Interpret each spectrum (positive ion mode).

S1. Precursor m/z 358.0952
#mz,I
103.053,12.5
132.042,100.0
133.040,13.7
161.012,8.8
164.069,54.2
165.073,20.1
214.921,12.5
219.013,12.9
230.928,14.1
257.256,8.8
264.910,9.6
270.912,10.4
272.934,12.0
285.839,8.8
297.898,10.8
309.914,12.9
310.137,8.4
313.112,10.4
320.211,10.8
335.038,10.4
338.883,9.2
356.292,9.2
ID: Tentative composition C18H17ClN3O3+. Retention time: 7.2 min.

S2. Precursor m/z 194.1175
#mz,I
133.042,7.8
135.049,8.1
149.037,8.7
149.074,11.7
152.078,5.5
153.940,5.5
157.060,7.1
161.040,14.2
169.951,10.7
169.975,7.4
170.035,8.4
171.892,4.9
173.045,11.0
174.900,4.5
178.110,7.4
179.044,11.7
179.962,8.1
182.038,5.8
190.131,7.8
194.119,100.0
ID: Tentative composition C11H16NO2+. Retention time: 9.8 min.

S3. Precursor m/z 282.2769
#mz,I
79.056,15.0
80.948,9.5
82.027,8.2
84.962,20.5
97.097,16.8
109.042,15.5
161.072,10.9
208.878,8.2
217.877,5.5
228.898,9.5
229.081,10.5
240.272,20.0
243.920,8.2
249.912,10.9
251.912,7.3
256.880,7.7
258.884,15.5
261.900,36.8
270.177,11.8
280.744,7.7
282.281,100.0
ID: Tentative composition C18H36NO+. A better scan would help confirm this. Much of the strong signal is not assigned to this ion. Retention time: 11.0 min.

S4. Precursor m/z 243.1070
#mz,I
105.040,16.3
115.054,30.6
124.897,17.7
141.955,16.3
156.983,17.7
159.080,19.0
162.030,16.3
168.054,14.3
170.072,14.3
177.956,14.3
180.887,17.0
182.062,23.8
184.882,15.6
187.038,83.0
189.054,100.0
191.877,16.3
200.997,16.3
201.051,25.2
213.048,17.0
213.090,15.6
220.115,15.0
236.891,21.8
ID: Not annotated. Retention time: 15.0 min.

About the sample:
Organism or sample type: Citrus sinensis
Instrument: maXis 4G
Preparation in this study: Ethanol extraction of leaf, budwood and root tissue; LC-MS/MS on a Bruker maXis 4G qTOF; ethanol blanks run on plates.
Material: Leaf
Extract: ethanol
Genotype: rootstock Sour Orange
Health: Survivor
Strain: Parson Brown scion
Disease rating: 1.5
Setting: orchard grove
Data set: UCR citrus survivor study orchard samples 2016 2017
